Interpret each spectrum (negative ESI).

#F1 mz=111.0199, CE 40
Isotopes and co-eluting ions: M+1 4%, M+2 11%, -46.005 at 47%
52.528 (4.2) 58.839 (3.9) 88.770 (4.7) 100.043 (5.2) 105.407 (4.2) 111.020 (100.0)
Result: Ion formula C4H3N2O2-; adduct and structure open. This scan alone may not settle the call. Elutes at 15.4 min.

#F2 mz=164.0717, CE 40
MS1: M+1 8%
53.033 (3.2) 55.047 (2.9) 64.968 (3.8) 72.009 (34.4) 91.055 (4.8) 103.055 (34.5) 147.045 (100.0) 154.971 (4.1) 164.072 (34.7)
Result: Likely Phenylalanine, NC(Cc1ccccc1)C(=O)O (C9H11NO2, [M-H]-). Elutes at 15.3 min.
Fragment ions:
164.072 C9H10NO2- (precursor)
147.045 C9H7O2- (NH3 lost)
103.055 C8H7- (CH3NO2 lost)
91.055 C7H7- (C2H3NO2 lost)
72.009 C2H2NO2- (C7H8 lost)
Chance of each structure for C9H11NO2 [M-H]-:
Phenylalanine, NC(Cc1ccccc1)C(=O)O, p=0.73
other, p=0.27

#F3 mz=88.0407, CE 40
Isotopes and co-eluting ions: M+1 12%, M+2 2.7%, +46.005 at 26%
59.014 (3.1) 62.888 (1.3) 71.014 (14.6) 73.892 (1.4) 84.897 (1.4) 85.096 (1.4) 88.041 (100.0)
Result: Ion C3H6NO2-, likely [M-H]- of C3H7NO2; structure open. Elutes at 15.5 min.
Fragment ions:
88.041 C3H6NO2- (precursor)
71.014 C3H3O2- (NH3 lost)
59.014 C2H3O2- (CH3N lost)
Chance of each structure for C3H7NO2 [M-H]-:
Alanine, CC(N)C(=O)O, p=0.10
beta-Alanine, NCCC(=O)O, p=0.05
1-aminoprop-2-ene-1,2-diol, C=C(O)C(N)O, p=0.04
other, p=0.81

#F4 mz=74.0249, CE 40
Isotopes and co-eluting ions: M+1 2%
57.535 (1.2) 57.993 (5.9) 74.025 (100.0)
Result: Ion C2H4NO2-, likely [M-H]- of C2H5NO2; structure open. This scan alone may not settle the call. Elutes at 15.5 min.
Fragment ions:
74.025 C2H4NO2- (precursor)
57.993 CNO2- (CH4 lost)
Chance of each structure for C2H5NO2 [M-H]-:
Acetohydroxamic acid, CC(=O)NO, p=0.31
other, p=0.69

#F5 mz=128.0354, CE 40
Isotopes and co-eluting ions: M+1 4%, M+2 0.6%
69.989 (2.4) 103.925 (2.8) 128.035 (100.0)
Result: Ion formula C5H6NO3-; adduct and structure open. This scan alone may not settle the call. Elutes at 15.5 min.

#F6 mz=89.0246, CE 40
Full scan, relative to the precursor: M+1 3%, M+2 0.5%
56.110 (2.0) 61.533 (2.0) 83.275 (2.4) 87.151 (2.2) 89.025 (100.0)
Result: Ion formula C3H5O3-; adduct and structure open. May be an in-source fragment. Elutes at 15.5 min.

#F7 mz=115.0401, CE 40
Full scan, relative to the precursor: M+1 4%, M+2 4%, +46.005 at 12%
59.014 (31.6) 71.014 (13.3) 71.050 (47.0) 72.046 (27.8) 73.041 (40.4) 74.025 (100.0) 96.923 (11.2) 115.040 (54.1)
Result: Ion C5H7O3-, likely [M-H]- of C5H8O3; structure open. Elutes at 15.5 min.

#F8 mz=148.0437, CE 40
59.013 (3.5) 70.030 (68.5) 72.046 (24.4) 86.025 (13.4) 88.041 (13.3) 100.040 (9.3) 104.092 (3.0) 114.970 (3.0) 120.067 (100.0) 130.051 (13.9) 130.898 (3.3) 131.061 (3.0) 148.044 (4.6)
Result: Ion formula C5H10NO2S-; adduct and structure open. Likely class: Carboxylic acids and derivatives. The spectrum may be mixed. Elutes at 15.5 min.
Fragment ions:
148.044 C5H10NO2S- (precursor)
100.040 C4H6NO2- (CH4S lost)
88.041 C3H6NO2- (C2H4S lost)
86.025 C3H4NO2- (C2H6S lost)
72.046 C3H6NO- (C2H4OS lost)
70.030 C3H4NO- (C2H6OS lost)

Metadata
Sample origin: Mus musculus
Instrument: Thermo Q Exactive Orbitrap
Preparation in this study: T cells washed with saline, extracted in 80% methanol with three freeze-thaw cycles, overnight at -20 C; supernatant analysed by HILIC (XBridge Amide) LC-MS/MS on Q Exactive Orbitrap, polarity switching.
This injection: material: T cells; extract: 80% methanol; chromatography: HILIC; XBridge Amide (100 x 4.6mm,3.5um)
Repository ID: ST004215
